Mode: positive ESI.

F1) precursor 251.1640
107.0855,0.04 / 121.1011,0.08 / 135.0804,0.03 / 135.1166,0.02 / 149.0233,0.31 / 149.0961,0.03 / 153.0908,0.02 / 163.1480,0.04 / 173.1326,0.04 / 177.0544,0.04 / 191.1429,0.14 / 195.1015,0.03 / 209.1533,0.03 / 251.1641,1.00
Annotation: Likely formula C15H22O3 ([M+H]+, ion C15H23O3+). RT = 10.1 min

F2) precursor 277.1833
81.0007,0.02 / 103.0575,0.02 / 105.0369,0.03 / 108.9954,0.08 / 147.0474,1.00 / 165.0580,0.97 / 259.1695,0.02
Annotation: Ranked ion formulas (unconfirmed): C14H29O3S+, score 0.75. If right, neutral C14H28O3S, [M+H]+. If C14H29O3S+: assigned ions: 165.0580 C6H13O3S+, 147.0474 C6H11O2S+, 108.9954 C2H5O3S+. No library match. RT = 10.1 min

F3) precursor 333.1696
98.9842,0.32 / 157.1013,0.23 <C12H13+> / 171.1168,0.25 <C13H15+> / 213.1273,0.34 <C15H17O+> / 241.1217,0.30 <C16H17O2+ loss of C3H8O3> / 255.1384,0.25 <C17H19O2+ loss of C2H6O3> / 269.1538,0.24 <C18H21O2+ loss of CH2O2 + H2O> / 273.1491,0.27 <C17H21O3+ loss of C2H4O2> / 273.1854,0.24 / 287.1647,0.29 <C18H23O3+ loss of CH2O2> / 287.2003,0.24 / 315.1589,0.43 <C19H23O4+ loss of H2O> / 315.1961,0.30 / 333.1693,1.00 <precursor>
Annotation: The ion is C19H25O5+. A better scan would help confirm this. Estimated probability 0.97. RT = 9.3 min.
Candidates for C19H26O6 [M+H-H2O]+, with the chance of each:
13% eurycomalide A, CC1CC(O)C(O)C2(C)C1=CC(=O)C1(C)C3C(=O)OC(C3C)C(O)C21
87% none of these

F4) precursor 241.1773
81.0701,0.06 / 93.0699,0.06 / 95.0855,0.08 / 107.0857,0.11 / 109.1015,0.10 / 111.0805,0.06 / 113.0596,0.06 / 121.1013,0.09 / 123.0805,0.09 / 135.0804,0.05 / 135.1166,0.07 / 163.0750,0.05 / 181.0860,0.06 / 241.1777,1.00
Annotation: The ion is C12H26NaO3+. Another ion of the same compound would help confirm this. RT = 9.5 min

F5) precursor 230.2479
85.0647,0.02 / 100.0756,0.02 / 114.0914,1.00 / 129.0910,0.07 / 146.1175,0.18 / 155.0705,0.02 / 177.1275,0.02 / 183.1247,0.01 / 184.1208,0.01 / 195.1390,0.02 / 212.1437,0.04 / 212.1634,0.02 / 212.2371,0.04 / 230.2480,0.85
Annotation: Best ion formula, uncertain: C14H32NO+. RT = 9.5 min

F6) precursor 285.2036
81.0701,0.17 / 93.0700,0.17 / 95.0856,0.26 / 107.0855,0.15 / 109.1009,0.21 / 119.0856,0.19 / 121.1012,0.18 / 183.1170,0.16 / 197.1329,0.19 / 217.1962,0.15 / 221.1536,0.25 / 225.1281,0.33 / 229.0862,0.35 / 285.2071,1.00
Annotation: By mass alone: 81.0701 C6H9+. No confident formula. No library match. RT = 9.6 min

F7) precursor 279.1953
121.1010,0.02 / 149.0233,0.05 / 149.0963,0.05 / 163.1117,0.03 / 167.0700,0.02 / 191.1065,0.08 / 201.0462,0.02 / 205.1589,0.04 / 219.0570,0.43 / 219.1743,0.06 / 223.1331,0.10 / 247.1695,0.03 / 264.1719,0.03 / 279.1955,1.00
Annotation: Likely formula C17H26O3 ([M+H]+, ion C17H27O3+). RT = 10.1 min

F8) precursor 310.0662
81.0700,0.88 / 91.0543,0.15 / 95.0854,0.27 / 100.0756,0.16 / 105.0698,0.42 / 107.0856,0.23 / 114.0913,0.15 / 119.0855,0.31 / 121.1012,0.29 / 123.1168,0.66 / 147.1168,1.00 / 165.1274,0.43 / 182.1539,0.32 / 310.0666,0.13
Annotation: Ranked ion formulas (unconfirmed): C15H17ClNO2S+, score 0.63. If right, neutral C15H16ClNO2S, [M+H]+. If C15H17ClNO2S+: assigned ions: 147.1168 C11H15+, 123.1168 C9H15+, 121.1012 C9H13+, 119.0855 C9H11+, 114.0913 C6H12NO+, 107.0856 C8H11+, 105.0698 C8H9+, 100.0756 C5H10NO+, 95.0854 C7H11+, 91.0543 C7H7+, 81.0700 C6H9+. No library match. RT = 9.8 min

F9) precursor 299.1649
81.0699,0.05 <C6H9+> / 95.0855,0.05 <C7H11+> / 107.0854,0.05 <C8H11+> / 109.1016,0.04 <C8H13+> / 121.1012,0.04 <C9H13+> / 130.9772,0.10 / 173.0966,0.04 <C12H13O+> / 187.0399,0.84 <C11H7O3+> / 203.1797,0.04 / 243.1026,0.17 / 249.1849,0.04 / 258.2796,0.04 / 282.2794,0.11 / 299.1640,1.00 <precursor>
Annotation: Best ion formula, uncertain: C19H23O3+. Estimated probability 0.76. RT = 10.1 min

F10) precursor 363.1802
157.1011,0.26 <C12H13+> / 159.1172,0.23 <C12H15+> / 197.1326,0.19 <C15H17+> / 225.1277,0.18 <C16H17O+> / 243.1376,0.27 <C16H19O2+> / 257.1550,0.24 / 285.1486,0.34 <C18H21O3+ loss of C2H6O3> / 285.1848,0.19 <C19H25O2+ loss of CH2O4> / 303.1596,0.28 <C18H23O4+ loss of C2H4O2> / 313.1801,0.19 / 317.1744,0.20 <C19H25O4+ loss of CH2O2> / 345.1693,0.27 <C20H25O5+ loss of H2O> / 345.2086,0.22 / 363.1786,1.00 <precursor>
Annotation: Likely formula C20H26O6 ([M+H]+, ion C20H27O6+). Estimated probability 0.85. RT = 9.3 min

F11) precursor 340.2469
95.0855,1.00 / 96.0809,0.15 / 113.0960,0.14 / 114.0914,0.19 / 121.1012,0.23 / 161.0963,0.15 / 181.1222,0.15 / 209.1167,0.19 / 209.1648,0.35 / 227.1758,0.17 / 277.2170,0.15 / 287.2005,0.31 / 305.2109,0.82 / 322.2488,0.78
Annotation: Losses from the precursor: H2O + NH3 to 305.2109. By mass alone: 121.1012 C9H13+, 114.0914 C6H12NO+, 113.0960 C7H13O+, 96.0809 C6H10N+, 95.0855 C7H11+. No confident formula. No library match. RT = 9.8 min

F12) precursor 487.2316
83.0495,0.06 <C5H7O+> / 95.0855,0.10 <C7H11+> / 107.0853,0.09 <C8H11+> / 119.0853,0.09 <C9H11+> / 133.1009,0.08 <C10H13+> / 145.1015,0.07 <C11H13+> / 159.1169,0.11 <C12H15+> / 187.1107,0.09 / 223.1492,0.07 / 227.1068,0.08 <C15H15O2+> / 331.1658,0.08 / 335.1648,0.07 <C22H23O3+> / 455.2065,0.07 <C26H31O7+ loss of CH4O> / 487.2325,1.00 <precursor>
Annotation: Best ion formula, uncertain: C27H35O8+. Estimated probability 0.76. RT = 9.5 min

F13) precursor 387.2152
95.0856,0.12 <C7H11+> / 107.0855,0.09 <C8H11+> / 109.0647,0.09 <C7H9O+> / 173.0965,0.10 <C12H13O+> / 185.0958,0.08 <C13H13O+> / 211.1120,0.08 <C15H15O+> / 239.1423,0.09 <C17H19O+> / 295.1675,0.08 / 309.1846,0.08 <C21H25O2+ loss of C2H6O3> / 327.1588,0.10 <C20H23O4+ loss of C3H8O> / 341.2117,0.09 <C22H29O3+ loss of CH2O2> / 355.1891,0.09 <C22H27O4+ loss of CH4O> / 369.2054,0.12 <C23H29O4+ loss of H2O> / 387.2157,1.00 <precursor>
Annotation: The ion is C23H31O5+. A better scan would help confirm this. Estimated probability 0.93. RT = 9.8 min.
Candidates, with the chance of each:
5% Atranone P, COC1=C(C(C)C)C2CC=C(C)C3OC(=O)CC3C(=O)C(C)CCC2(C)OC1=O as [M+H-H2O]+
4% COC1=CC(C)C2CC3OC(=O)CC4(O)C(C)C5CCOC5C(C2(C)C1=O)C34C as [M+H-H2O]+
3% Picrasin C, COC1C(C)C2CC(=O)OC3CC4C(C)CC(O)C(=O)C4(C)C(C1OC(C)=O)C32C as [M+H-2H2O]+
88% none of these

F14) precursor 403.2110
107.0855,0.10 <C8H11+> / 121.1012,0.11 <C9H13+> / 185.0958,0.10 <C13H13O+> / 223.1482,0.12 <C17H19+> / 251.1434,0.10 <C18H19O+> / 283.1684,0.10 <C19H23O2+> / 297.1854,0.13 <C20H25O2+> / 325.1801,0.20 <C21H25O3+ loss of C2H6O3> / 343.1898,0.11 <C21H27O4+ loss of C2H4O2> / 353.1744,0.11 <C22H25O4+ loss of CH6O2> / 367.2443,0.29 / 371.1855,0.12 <C22H27O5+ loss of CH4O> / 385.2006,0.16 <C23H29O5+ loss of H2O> / 403.2098,1.00 <precursor>
Annotation: The ion is C23H31O6+. Estimated probability 1.00. RT = 9.8 min.
Candidates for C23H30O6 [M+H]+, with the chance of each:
12% Cortisone acetate, CC(=O)OCC(=O)C1(O)CCC2C3CCC4=CC(=O)CCC4(C)C3C(=O)CC21C
88% none of these

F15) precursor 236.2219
83.0857,0.12 <C6H11+> / 89.0597,1.00 / 101.0961,0.35 <C6H13O+ (piece *CCOCCCC)> / 107.0702,0.24 <C4H11O3+> / 142.1226,0.02 / 145.1223,0.32 / 163.1329,0.21 <C8H19O3+ (piece *OCCOCCOCCCC)> / 219.1956,0.33 <C12H27O3+ loss of NH3>
Annotation: Likely 1-[2-(2-butoxyethoxy)ethoxy]butane, CCCCOCCOCCOCCCC (C12H26O3, [M+NH4]+). Estimated probability 0.80. RT = 10.0 min.
Candidates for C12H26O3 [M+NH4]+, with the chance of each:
80% 1-[2-(2-butoxyethoxy)ethoxy]butane, CCCCOCCOCCOCCCC
20% none of these

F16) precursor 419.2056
121.1012,0.07 <C9H13+> / 199.1119,0.07 <C14H15O+> / 239.1432,0.09 <C17H19O+> / 267.1390,0.07 / 281.1540,0.08 <C19H21O2+> / 299.1643,0.08 <C19H23O3+> / 313.1810,0.07 / 323.1638,0.07 <C21H23O3+ loss of C2H8O4> / 327.1601,0.08 <C20H23O4+ loss of C3H8O3> / 341.1752,0.11 <C21H25O4+ loss of C2H6O3> / 359.1849,0.08 <C21H27O5+ loss of C2H4O2> / 369.1705,0.07 <C22H25O5+ loss of CH6O2> / 387.1806,0.08 <C22H27O6+ loss of CH4O> / 419.2081,1.00 <precursor>
Annotation: Best ion formula, uncertain: C23H31O7+. Estimated probability 0.78. RT = 9.6 min

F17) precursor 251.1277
121.1010,0.01 / 149.0233,1.00 <C8H5O3+> / 177.0546,0.15 <C10H9O3+ loss of C4H10O> / 191.1430,0.02 / 233.1534,0.02
Annotation: Likely formula C14H18O4 ([M+H]+, ion C14H19O4+). Likely class: Benzene and substituted derivatives. Estimated probability 1.00. RT = 10.1 min.
Candidates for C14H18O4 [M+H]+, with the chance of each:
26% 2-O-butyl 1-O-ethyl benzene-1,2-dicarboxylate, CCCCOC(=O)c1ccccc1C(=O)OCC
74% none of these

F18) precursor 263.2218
89.0598,1.00 / 107.0705,0.06 <C4H11O3+> / 133.0861,0.18 / 147.1165,0.04 <C11H15+> / 151.0966,0.25 <C6H15O4+> / 161.0960,0.05 / 175.1118,0.04 / 189.1273,0.05 / 203.1065,0.09 / 203.1425,0.07 / 231.1018,0.04 / 231.1380,0.06 / 245.1175,0.05 / 245.1536,0.07
Annotation: [M+H]+ of C14H30O4; a weak lead is 2-[2-(2-octoxyethoxy)ethoxy]ethanol, CCCCCCCCOCCOCCOCCO or something close to it. Estimated probability 0.51. RT = 9.6 min.
Candidates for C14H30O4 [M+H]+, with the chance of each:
20% 2-[2-(2-octoxyethoxy)ethoxy]ethanol, CCCCCCCCOCCOCCOCCO
80% none of these

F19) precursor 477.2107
95.0855,0.08 <C7H11+> / 107.0854,0.07 <C8H11+> / 109.1015,0.09 <C8H13+> / 119.0852,0.08 <C9H11+> / 121.1009,0.09 <C9H13+> / 123.0801,0.07 <C8H11O+> / 133.1009,0.08 <C10H13+> / 145.1012,0.12 <C11H13+> / 157.1010,0.07 <C12H13+> / 215.1064,0.11 <C14H15O2+> / 279.1386,0.09 <C19H19O2+> / 339.1595,0.09 <C21H23O4+> / 371.1854,0.08 <C22H27O5+> / 477.2134,1.00 <precursor>
Annotation: Best ion formula, uncertain: C25H33O9+. A better scan would help confirm this. Estimated probability 0.69. RT = 9.2 min

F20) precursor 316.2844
81.0702,0.04 <C6H9+> / 85.1013,0.06 <C6H13+> / 88.0757,1.00 <C4H10NO+> / 95.0856,0.08 <C7H11+> / 106.0862,0.67 <C4H12NO2+> / 109.1012,0.05 <C8H13+> / 116.0703,0.04 / 121.1008,0.04 / 203.1789,0.06 <C15H23+> / 249.1839,0.05 / 255.2315,0.40 <C16H31O2+ loss of C2H7NO> / 256.1406,0.04 / 275.1610,0.04 / 316.2847,0.36 <precursor>
Annotation: Likely N,N-bis(2-hydroxyethyl)tetradecanamide, CCCCCCCCCCCCCC(=O)N(CCO)CCO or a close isomer (C18H37NO3, [M+H]+). Estimated probability 0.70. RT = 9.9 min.
Candidates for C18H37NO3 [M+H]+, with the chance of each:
70% N,N-bis(2-hydroxyethyl)tetradecanamide, CCCCCCCCCCCCCC(=O)N(CCO)CCO
30% none of these

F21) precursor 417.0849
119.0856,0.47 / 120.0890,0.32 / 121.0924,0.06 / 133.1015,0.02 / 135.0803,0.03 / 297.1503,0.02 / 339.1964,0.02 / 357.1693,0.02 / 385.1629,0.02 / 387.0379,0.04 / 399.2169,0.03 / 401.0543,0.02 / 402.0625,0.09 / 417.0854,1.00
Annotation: By mass alone: 135.0803 C9H11O+, 119.0856 C9H11+. No confident formula. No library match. RT = 9.7 min

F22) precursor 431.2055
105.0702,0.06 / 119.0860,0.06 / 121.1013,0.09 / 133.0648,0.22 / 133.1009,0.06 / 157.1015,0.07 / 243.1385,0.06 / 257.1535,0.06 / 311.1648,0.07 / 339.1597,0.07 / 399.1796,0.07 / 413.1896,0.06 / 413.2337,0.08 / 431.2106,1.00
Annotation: Losses from the precursor: CH4O to 399.1796. By mass alone: 157.1015 C12H13+, 133.1009 C10H13+, 121.1013 C9H13+, 119.0860 C9H11+, 105.0702 C8H9+. No confident formula. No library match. RT = 9.3 min

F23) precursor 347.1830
81.0700,0.10 <C6H9+> / 95.0854,0.10 <C7H11+> / 109.1012,0.16 <C8H13+> / 145.1012,0.10 <C11H13+> / 171.1168,0.12 <C13H15+> / 185.1327,0.10 <C14H17+> / 213.1270,0.10 <C15H17O+> / 227.1431,0.12 <C16H19O+> / 255.1383,0.18 <C17H19O2+ loss of CH9NaO3> / 287.1630,0.11 / 315.1587,0.16 / 315.1958,0.13 / 329.2112,0.11 / 347.1831,1.00 <precursor>
Annotation: Best ion formula, uncertain: C18H28NaO5+. A better scan would help confirm this. Estimated probability 0.80. RT = 10.1 min

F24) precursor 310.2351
89.0597,0.03 / 91.0539,0.03 / 117.0909,0.19 <C6H13O2+> / 131.0855,0.98 <C10H11+> / 133.1014,0.02 / 135.1015,0.07 <C6H15O3+> / 141.0695,0.05 / 193.1222,0.02 / 194.1247,0.03 / 203.1065,1.00 / 222.1194,0.02 / 282.2142,0.02 / 293.1753,0.06 / 310.2350,0.74 <precursor>
Annotation: Likely formula C16H33NO3 ([M+Na]+, ion C16H33NNaO3+). Another ion of the same compound would help confirm this. Estimated probability 0.93. RT = 9.9 min

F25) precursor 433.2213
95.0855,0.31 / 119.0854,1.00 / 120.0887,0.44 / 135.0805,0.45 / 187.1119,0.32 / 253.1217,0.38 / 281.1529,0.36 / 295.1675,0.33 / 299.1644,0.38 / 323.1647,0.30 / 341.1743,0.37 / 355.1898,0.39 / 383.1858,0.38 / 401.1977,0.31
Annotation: By mass alone: 135.0805 C9H11O+, 119.0854 C9H11+, 95.0855 C7H11+. No confident formula. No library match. RT = 9.8 min

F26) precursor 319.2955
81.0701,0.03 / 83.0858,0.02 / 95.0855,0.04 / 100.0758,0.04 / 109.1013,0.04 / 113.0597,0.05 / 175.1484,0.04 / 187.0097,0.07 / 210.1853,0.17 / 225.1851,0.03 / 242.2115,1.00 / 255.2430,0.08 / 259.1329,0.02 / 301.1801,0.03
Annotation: Ranked ion formulas (unconfirmed): C17H39N2O3+, score 0.10. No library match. RT = 9.4 min

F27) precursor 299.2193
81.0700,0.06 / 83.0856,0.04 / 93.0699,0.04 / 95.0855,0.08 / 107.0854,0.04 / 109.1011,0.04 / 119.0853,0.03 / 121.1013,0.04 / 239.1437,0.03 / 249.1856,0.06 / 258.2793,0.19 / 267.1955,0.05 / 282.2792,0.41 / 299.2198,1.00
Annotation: The ion is C15H32NaO4+. Another ion of the same compound would help confirm this. RT = 10.1 min

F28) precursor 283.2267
81.0700,0.47 <C6H9+> / 83.0856,0.17 <C6H11+> / 93.0699,0.20 <C7H9+> / 95.0855,0.62 <C7H11+> / 107.0856,0.22 <C8H11+> / 109.1012,0.38 <C8H13+> / 121.1013,0.30 <C9H13+> / 135.1167,0.24 <C10H15+> / 149.1326,0.17 <C11H17+> / 215.1796,0.17 <C16H23+ loss of CH8O3> / 233.1902,0.22 <C16H25O+ loss of CH6O2> / 237.0913,0.18 / 251.2006,0.78 <C16H27O2+ loss of CH4O> / 265.1223,1.00
Annotation: The ion is C17H31O3+. Estimated probability 0.91. RT = 9.9 min

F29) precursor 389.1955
223.1480,0.09 <C17H19+> / 225.1268,0.09 <C16H17O+> / 227.1435,0.11 <C16H19O+> / 241.1233,0.09 / 255.1380,0.12 <C17H19O2+> / 269.1168,0.10 <C17H17O3+> / 283.1694,0.09 <C19H23O2+> / 297.1488,0.10 <C19H21O3+ loss of C3H8O3> / 311.1638,0.13 <C20H23O3+ loss of C2H6O3> / 329.1747,0.13 <C20H25O4+ loss of C2H4O2> / 343.1906,0.11 <C21H27O4+ loss of CH2O2> / 357.1687,0.11 <C21H25O5+ loss of CH4O> / 371.1830,0.18 / 389.1944,1.00 <precursor>
Annotation: The ion is C22H29O6+. Estimated probability 1.00. RT = 9.5 min

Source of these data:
Source given for the study: environmental samples
MS platform: Q Exactive
Study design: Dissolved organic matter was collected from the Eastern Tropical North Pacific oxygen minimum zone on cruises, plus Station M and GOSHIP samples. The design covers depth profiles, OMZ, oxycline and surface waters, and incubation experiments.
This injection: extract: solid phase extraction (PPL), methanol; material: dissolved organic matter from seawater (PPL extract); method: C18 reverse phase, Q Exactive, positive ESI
Data set: Lab ETNP 2017 and 2018
